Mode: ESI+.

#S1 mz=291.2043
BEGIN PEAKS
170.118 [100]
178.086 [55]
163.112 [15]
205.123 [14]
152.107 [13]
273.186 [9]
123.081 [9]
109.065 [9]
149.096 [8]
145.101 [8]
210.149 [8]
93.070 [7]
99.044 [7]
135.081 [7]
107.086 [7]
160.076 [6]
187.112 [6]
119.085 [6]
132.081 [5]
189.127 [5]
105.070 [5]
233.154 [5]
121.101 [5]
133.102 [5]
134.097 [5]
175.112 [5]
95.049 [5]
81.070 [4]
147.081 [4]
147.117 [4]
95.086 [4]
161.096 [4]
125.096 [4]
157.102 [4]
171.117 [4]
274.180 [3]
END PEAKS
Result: Fragments with one fitting formula: 170.118 C9H16NO2+, 152.107 C9H14NO+, 109.065 C7H9O+, 107.086 C8H11+, 99.044 C5H7O2+, 93.070 C7H9+. Elutes at 3.2 min.

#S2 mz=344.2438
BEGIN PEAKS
182.053 [100]
76.040 [86] (C2H6NO2+)
95.086 [76] (C7H11+)
181.050 [68] (C9H9O4+)
251.201 [67] (C16H27O2+)
109.101 [61] (C8H13+)
81.070 [55] (C6H9+)
326.233 [43] (C18H32NO4+)
233.190 [33] (C16H25O+)
121.101 [28]
215.180 [28] (C16H23+)
135.117 [24] (C10H15+)
93.070 [24] (C7H9+)
308.223 [22] (C18H30NO3+)
280.228 [22] (C17H30NO2+)
107.086 [21] (C8H11+)
123.117 [20] (C9H15+)
133.101 [18] (C10H13+)
81.034 [17] (C5H5O+)
326.096 [15]
79.055 [15] (C6H7+)
149.133 [14] (C11H17+)
159.117 [13] (C12H15+)
145.101 [12] (C11H13+)
83.086 [12] (C6H11+)
119.086 [12] (C9H11+)
131.086 [10] (C10H11+)
125.096 [9]
173.133 [9] (C13H17+)
147.117 [8] (C11H15+)
140.047 [8]
269.212 [7] (C16H29O3+)
97.101 [7] (C7H13+)
105.070 [7] (C8H9+)
139.112 [7] (C9H15O+)
141.050 [7]
END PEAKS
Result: Likely formula C18H33NO5 ([M+H]+, ion C18H34NO5+). Likely class: Carboxylic acids and derivatives. (p = 0.96). Elutes at 3.3 min.
Candidates for C18H33NO5 [M+H]+, with the chance of each: O=C(O)CNC(=O)CCCCCCCCC(=O)CCCCCCO (in silico) (0.09); 16-(carboxymethylamino)-16-oxohexadecanoic acid, O=C(O)CCCCCCCCCCCCCCC(=O)NCC(=O)O (in silico) (0.03); none of these (0.88)

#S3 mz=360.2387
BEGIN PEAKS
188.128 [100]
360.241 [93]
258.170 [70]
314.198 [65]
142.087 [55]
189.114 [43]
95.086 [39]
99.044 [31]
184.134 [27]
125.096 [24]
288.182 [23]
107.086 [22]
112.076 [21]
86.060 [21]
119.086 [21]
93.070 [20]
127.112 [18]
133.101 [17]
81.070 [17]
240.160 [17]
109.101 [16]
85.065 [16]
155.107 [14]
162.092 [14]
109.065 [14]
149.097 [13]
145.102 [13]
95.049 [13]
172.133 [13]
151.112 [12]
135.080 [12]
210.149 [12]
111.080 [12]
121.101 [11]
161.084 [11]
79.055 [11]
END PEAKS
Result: Candidate ion formulas, none certain: C18H34NO6+, score 0.89. Assuming C18H34NO6+: main product ions: 314.198 C16H28NO5+, 288.182 C14H26NO5+, 258.170 C13H24NO4+, 240.160 C13H22NO3+, 210.149 C12H20NO2+, 188.128 C9H18NO3+, 184.134 C10H18NO2+, 172.133 C9H18NO2+, 162.092 C10H12NO+, 155.107 C9H15O2+, 151.112 C10H15O+, 149.097 C10H13O+, 145.102 C11H13+, 142.087 C7H12NO2+, 133.101 C10H13+, 127.112 C8H15O+, 119.086 C9H11+, 112.076 C6H10NO+, 111.080 C7H11O+, 109.101 C8H13+, 109.065 C7H9O+, 107.086 C8H11+, 99.044 C5H7O2+, 95.086 C7H11+, 95.049 C6H7O+, 93.070 C7H9+, 86.060 C4H8NO+, 85.065 C5H9O+, 81.070 C6H9+, 79.055 C6H7+. Elutes at 3.8 min.

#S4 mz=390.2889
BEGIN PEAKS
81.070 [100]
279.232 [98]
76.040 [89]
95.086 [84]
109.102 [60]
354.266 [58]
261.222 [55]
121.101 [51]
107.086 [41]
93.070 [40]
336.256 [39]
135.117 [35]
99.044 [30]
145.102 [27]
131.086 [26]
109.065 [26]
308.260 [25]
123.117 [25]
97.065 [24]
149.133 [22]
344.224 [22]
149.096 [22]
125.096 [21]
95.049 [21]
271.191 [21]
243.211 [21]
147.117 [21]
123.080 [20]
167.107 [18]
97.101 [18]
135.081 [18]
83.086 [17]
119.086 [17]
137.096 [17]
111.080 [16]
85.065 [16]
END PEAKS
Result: Fragments with one fitting formula: 149.133 C11H17+, 149.096 C10H13O+, 147.117 C11H15+, 145.102 C11H13+, 137.096 C9H13O+, 135.117 C10H15+, 131.086 C10H11+, 123.117 C9H15+, 119.086 C9H11+, 111.080 C7H11O+, 109.102 C8H13+, 109.065 C7H9O+, 107.086 C8H11+, 99.044 C5H7O2+, 97.101 C7H13+, 97.065 C6H9O+, 95.086 C7H11+, 95.049 C6H7O+, 93.070 C7H9+, 85.065 C5H9O+, 83.086 C6H11+, 81.070 C6H9+, 76.040 C2H6NO2+. Elutes at 3.8 min.

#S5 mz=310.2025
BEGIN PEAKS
310.202 [100] (precursor)
128.107 [68] (C7H14NO+)
100.076 [52] (C5H10NO+)
151.076 [42] (C9H11O2+)
109.029 [36] (C6H5O2+)
123.044 [10] (C7H7O2+)
207.138 [6] (C13H19O2+)
144.102 [6] (C7H14NO2+)
167.070 [3] (C9H11O3+)
292.195 [3]
76.040 [2]
179.107 [2]
86.060 [2]
126.091 [2]
206.126 [2]
END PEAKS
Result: [M+H]+ of C17H27NO4; a weak lead is 4-[3-(4-butoxyphenoxy)propyl]-4-oxidomorpholin-4-ium, CCCCOc1ccc(OCCC[N+]2([O-])CCOCC2)cc1 or something close to it. Likely class: Phenol ethers. (p = 0.51). Elutes at 4.0 min.
Candidates for C17H27NO4 [M+H]+, with the chance of each: 4-[3-(4-butoxyphenoxy)propyl]-4-oxidomorpholin-4-ium, CCCCOc1ccc(OCCC[N+]2([O-])CCOCC2)cc1 (0.35); none of these (0.65)

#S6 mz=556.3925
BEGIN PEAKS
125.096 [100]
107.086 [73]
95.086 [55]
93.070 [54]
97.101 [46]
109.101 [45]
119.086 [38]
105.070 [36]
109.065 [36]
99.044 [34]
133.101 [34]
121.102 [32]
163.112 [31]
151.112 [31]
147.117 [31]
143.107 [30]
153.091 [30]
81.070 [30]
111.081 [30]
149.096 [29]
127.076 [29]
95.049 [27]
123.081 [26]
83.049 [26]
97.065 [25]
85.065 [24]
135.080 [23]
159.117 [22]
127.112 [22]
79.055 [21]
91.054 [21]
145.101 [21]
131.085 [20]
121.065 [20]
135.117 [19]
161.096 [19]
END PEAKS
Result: Fragments with one fitting formula: 163.112 C11H15O+, 159.117 C12H15+, 151.112 C10H15O+, 149.096 C10H13O+, 147.117 C11H15+, 145.101 C11H13+, 143.107 C8H15O2+, 135.117 C10H15+, 133.101 C10H13+, 131.085 C10H11+, 127.112 C8H15O+, 127.076 C7H11O2+, 121.065 C8H9O+, 119.086 C9H11+, 111.081 C7H11O+, 109.101 C8H13+, 109.065 C7H9O+, 107.086 C8H11+, 105.070 C8H9+, 99.044 C5H7O2+, 97.101 C7H13+, 97.065 C6H9O+, 95.086 C7H11+, 95.049 C6H7O+, 93.070 C7H9+, 91.054 C7H7+, 85.065 C5H9O+, 83.049 C5H7O+, 81.070 C6H9+, 79.055 C6H7+. Possible markers: 91.054 (benzyl or tropylium). Candidate ion formulas, none certain: C34H55NO3P+, score 0.15. Elutes at 5.4 min.

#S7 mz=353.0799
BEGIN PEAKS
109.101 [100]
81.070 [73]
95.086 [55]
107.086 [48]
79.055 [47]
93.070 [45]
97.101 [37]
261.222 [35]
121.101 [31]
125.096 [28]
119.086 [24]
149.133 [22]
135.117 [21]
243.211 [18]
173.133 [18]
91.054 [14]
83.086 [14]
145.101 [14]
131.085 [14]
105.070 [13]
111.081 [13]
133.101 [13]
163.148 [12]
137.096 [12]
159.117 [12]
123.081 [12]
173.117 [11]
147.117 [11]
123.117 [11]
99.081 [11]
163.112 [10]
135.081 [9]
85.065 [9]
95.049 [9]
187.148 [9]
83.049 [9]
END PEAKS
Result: Fragments with one fitting formula: 173.133 C13H17+, 163.112 C11H15O+, 159.117 C12H15+, 149.133 C11H17+, 147.117 C11H15+, 145.101 C11H13+, 137.096 C9H13O+, 135.117 C10H15+, 133.101 C10H13+, 131.085 C10H11+, 123.117 C9H15+, 119.086 C9H11+, 111.081 C7H11O+, 109.101 C8H13+, 107.086 C8H11+, 105.070 C8H9+, 99.081 C6H11O+, 97.101 C7H13+, 95.086 C7H11+, 95.049 C6H7O+, 93.070 C7H9+, 91.054 C7H7+, 85.065 C5H9O+, 83.086 C6H11+, 83.049 C5H7O+, 81.070 C6H9+, 79.055 C6H7+. Elutes at 5.4 min.

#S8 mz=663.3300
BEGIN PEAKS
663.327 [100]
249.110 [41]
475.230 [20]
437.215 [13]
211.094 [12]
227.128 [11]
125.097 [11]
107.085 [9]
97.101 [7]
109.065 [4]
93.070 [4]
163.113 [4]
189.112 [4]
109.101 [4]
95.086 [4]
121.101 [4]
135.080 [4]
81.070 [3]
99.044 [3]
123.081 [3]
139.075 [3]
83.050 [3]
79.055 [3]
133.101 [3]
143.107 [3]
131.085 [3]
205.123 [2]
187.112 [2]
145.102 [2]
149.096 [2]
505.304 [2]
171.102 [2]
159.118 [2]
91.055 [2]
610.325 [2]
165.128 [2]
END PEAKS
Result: Fragments with one fitting formula: 163.113 C11H15O+, 145.102 C11H13+, 143.107 C8H15O2+, 133.101 C10H13+, 131.085 C10H11+, 109.101 C8H13+, 109.065 C7H9O+, 107.085 C8H11+, 99.044 C5H7O2+, 97.101 C7H13+, 95.086 C7H11+, 93.070 C7H9+, 83.050 C5H7O+, 81.070 C6H9+, 79.055 C6H7+. Elutes at 5.6 min.

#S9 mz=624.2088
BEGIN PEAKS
149.024 [100] (C8H5O3+)
387.107 [22] (C20H19O8+)
184.074 [17] (C9H12O4+•)
221.081 [6] (C12H13O4+)
125.096 [4]
95.086 [4] (C7H11+)
93.070 [4]
107.086 [4]
81.070 [3]
END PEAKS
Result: Ion formula probably C32H34NO12+. (p = 0.63). Elutes at 5.7 min.
Candidates for C32H30O12 [M+NH4]+, with the chance of each: O=C(O)c1ccc(C(=O)OCCCCOC(=O)c2ccc(C(=O)OCCCCOC(=O)c3ccc(C(=O)O)cc3)cc2)cc1 (0.15); none of these (0.85)

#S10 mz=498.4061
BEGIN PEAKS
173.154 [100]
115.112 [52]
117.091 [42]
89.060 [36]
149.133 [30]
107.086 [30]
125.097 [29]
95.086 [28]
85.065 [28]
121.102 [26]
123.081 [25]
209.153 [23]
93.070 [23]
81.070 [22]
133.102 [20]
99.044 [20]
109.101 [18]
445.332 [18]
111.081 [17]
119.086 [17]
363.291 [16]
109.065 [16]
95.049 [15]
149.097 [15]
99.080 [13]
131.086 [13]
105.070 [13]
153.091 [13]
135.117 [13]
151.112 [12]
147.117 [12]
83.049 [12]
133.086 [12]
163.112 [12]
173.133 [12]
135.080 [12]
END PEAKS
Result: Fragments with one fitting formula: 173.154 C10H21O2+, 173.133 C13H17+, 163.112 C11H15O+, 151.112 C10H15O+, 149.133 C11H17+, 149.097 C10H13O+, 147.117 C11H15+, 135.117 C10H15+, 133.102 C10H13+, 133.086 C6H13O3+, 131.086 C10H11+, 119.086 C9H11+, 117.091 C6H13O2+, 115.112 C7H15O+, 111.081 C7H11O+, 109.101 C8H13+, 109.065 C7H9O+, 107.086 C8H11+, 105.070 C8H9+, 99.080 C6H11O+, 99.044 C5H7O2+, 95.086 C7H11+, 95.049 C6H7O+, 93.070 C7H9+, 89.060 C4H9O2+, 85.065 C5H9O+, 83.049 C5H7O+, 81.070 C6H9+. Possible markers: 89.060 (polyethylene glycol unit). Elutes at 6.0 min.

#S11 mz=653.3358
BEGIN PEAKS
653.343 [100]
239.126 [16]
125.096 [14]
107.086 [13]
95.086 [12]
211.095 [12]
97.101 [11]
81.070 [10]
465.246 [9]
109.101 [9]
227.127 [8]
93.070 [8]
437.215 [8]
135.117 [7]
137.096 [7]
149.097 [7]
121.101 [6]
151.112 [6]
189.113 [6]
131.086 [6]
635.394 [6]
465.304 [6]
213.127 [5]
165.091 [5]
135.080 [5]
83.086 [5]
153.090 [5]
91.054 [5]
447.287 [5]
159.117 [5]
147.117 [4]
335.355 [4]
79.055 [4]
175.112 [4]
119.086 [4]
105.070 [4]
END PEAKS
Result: Fragments with one fitting formula: 159.117 C12H15+, 151.112 C10H15O+, 149.097 C10H13O+, 147.117 C11H15+, 137.096 C9H13O+, 135.117 C10H15+, 131.086 C10H11+, 119.086 C9H11+, 109.101 C8H13+, 107.086 C8H11+, 105.070 C8H9+, 97.101 C7H13+, 95.086 C7H11+, 93.070 C7H9+, 91.054 C7H7+, 83.086 C6H11+, 81.070 C6H9+, 79.055 C6H7+. Possible markers: 91.054 (benzyl or tropylium). Elutes at 6.0 min.

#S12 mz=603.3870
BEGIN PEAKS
603.391 [100] (precursor)
81.070 [18] (C6H9+)
109.101 [16] (C8H13+)
227.127 [16] (C12H19O4+)
125.096 [15]
107.086 [13] (C8H11+)
95.086 [13] (C7H11+)
133.102 [13] (C10H13+)
189.113 [11] (C9H17O4+)
147.117 [10] (C11H15+)
93.070 [10] (C7H9+)
393.227 [10] (C22H33O6+)
95.049 [8] (C6H7O+)
97.102 [8] (C7H13+)
121.101 [8]
387.253 [8] (C24H35O4+)
123.081 [8]
105.070 [8] (C8H9+)
119.085 [7] (C9H11+)
163.112 [7] (C11H15O+)
123.117 [7] (C9H15+)
585.370 [7]
91.055 [7] (C7H7+)
111.081 [6] (C7H11O+)
545.343 [6]
135.081 [6]
159.117 [6] (C12H15+)
461.291 [6] (C27H41O6+)
335.184 [6]
151.112 [6] (C10H15O+)
149.097 [5] (C10H13O+)
131.085 [5] (C10H11+)
157.101 [5] (C12H13+)
185.132 [5] (C14H17+)
145.102 [5] (C11H13+)
83.086 [5] (C6H11+)
END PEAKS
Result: The ion is C35H55O8+. A better scan would help confirm this. (p = 0.91). Elutes at 6.0 min.

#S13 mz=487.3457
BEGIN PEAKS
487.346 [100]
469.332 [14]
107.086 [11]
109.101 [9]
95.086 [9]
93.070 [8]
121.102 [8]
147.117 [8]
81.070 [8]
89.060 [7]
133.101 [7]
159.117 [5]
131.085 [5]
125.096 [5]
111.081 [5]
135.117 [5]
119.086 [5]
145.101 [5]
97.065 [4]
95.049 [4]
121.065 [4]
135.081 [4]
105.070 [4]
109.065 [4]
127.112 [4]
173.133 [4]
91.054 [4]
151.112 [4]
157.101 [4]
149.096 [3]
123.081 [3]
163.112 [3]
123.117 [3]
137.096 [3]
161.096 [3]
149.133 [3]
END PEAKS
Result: Fragments with one fitting formula: 173.133 C13H17+, 163.112 C11H15O+, 159.117 C12H15+, 157.101 C12H13+, 151.112 C10H15O+, 149.133 C11H17+, 149.096 C10H13O+, 147.117 C11H15+, 145.101 C11H13+, 137.096 C9H13O+, 135.117 C10H15+, 133.101 C10H13+, 131.085 C10H11+, 127.112 C8H15O+, 123.117 C9H15+, 121.065 C8H9O+, 119.086 C9H11+, 111.081 C7H11O+, 109.101 C8H13+, 109.065 C7H9O+, 107.086 C8H11+, 105.070 C8H9+, 97.065 C6H9O+, 95.086 C7H11+, 95.049 C6H7O+, 93.070 C7H9+, 91.054 C7H7+, 89.060 C4H9O2+, 81.070 C6H9+. Possible markers: 91.054 (benzyl or tropylium), 89.060 (polyethylene glycol unit). Elutes at 6.1 min.

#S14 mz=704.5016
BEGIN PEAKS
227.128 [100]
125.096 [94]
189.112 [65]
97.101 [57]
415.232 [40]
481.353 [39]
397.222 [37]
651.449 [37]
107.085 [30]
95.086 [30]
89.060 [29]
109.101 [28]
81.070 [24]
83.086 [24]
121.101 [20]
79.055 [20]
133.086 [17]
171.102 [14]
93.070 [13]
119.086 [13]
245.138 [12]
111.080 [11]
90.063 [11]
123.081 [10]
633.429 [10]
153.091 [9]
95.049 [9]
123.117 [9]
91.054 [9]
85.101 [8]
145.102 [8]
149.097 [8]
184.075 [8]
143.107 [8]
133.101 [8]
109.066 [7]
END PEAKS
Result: Fragments with one fitting formula: 171.102 C9H15O3+, 149.097 C10H13O+, 145.102 C11H13+, 143.107 C8H15O2+, 133.101 C10H13+, 133.086 C6H13O3+, 123.117 C9H15+, 119.086 C9H11+, 111.080 C7H11O+, 109.101 C8H13+, 109.066 C7H9O+, 107.085 C8H11+, 97.101 C7H13+, 95.086 C7H11+, 95.049 C6H7O+, 93.070 C7H9+, 91.054 C7H7+, 89.060 C4H9O2+, 85.101 C6H13+, 83.086 C6H11+, 81.070 C6H9+, 79.055 C6H7+. Possible markers: 133.086 (polyethylene glycol unit), 89.060 (polyethylene glycol unit). Elutes at 6.8 min.

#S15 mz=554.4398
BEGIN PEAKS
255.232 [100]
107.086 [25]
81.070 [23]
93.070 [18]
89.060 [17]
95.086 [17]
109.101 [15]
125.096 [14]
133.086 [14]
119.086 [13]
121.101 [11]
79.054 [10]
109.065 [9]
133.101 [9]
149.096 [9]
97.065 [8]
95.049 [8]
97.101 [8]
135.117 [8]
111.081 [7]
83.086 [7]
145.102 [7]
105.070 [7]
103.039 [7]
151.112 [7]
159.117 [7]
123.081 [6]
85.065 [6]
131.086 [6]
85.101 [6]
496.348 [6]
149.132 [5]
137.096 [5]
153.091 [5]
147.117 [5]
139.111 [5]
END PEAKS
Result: Fragments with one fitting formula: 159.117 C12H15+, 149.132 C11H17+, 149.096 C10H13O+, 147.117 C11H15+, 145.102 C11H13+, 135.117 C10H15+, 133.101 C10H13+, 133.086 C6H13O3+, 131.086 C10H11+, 119.086 C9H11+, 111.081 C7H11O+, 109.101 C8H13+, 109.065 C7H9O+, 107.086 C8H11+, 105.070 C8H9+, 103.039 C4H7O3+, 97.101 C7H13+, 97.065 C6H9O+, 95.086 C7H11+, 95.049 C6H7O+, 93.070 C7H9+, 89.060 C4H9O2+, 85.101 C6H13+, 85.065 C5H9O+, 83.086 C6H11+, 81.070 C6H9+, 79.054 C6H7+. Possible markers: 89.060 (polyethylene glycol unit). Elutes at 6.9 min.

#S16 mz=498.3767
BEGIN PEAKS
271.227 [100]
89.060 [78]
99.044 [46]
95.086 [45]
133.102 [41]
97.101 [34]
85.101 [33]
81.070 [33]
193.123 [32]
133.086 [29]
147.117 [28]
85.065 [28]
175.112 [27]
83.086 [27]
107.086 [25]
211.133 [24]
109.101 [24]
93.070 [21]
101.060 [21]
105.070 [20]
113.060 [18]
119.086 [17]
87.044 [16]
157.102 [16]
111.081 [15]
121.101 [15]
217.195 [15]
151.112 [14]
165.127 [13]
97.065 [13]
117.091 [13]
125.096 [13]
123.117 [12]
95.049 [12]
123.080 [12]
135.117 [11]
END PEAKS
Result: Fragments with one fitting formula: 157.102 C12H13+, 151.112 C10H15O+, 147.117 C11H15+, 135.117 C10H15+, 133.102 C10H13+, 133.086 C6H13O3+, 123.117 C9H15+, 119.086 C9H11+, 117.091 C6H13O2+, 113.060 C6H9O2+, 111.081 C7H11O+, 109.101 C8H13+, 107.086 C8H11+, 105.070 C8H9+, 101.060 C5H9O2+, 99.044 C5H7O2+, 97.101 C7H13+, 97.065 C6H9O+, 95.086 C7H11+, 95.049 C6H7O+, 93.070 C7H9+, 89.060 C4H9O2+, 87.044 C4H7O2+, 85.101 C6H13+, 85.065 C5H9O+, 83.086 C6H11+, 81.070 C6H9+. Possible markers: 133.086 (polyethylene glycol unit), 89.060 (polyethylene glycol unit). Elutes at 6.9 min.

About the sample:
Source given for the study: Homo sapiens
MS platform: Q Exactive
Preparation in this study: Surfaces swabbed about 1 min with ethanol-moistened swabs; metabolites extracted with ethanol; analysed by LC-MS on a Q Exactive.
Setting: house
Material: surface swab
Extract: ethanol
Study: Homechem LCMS data
Accession: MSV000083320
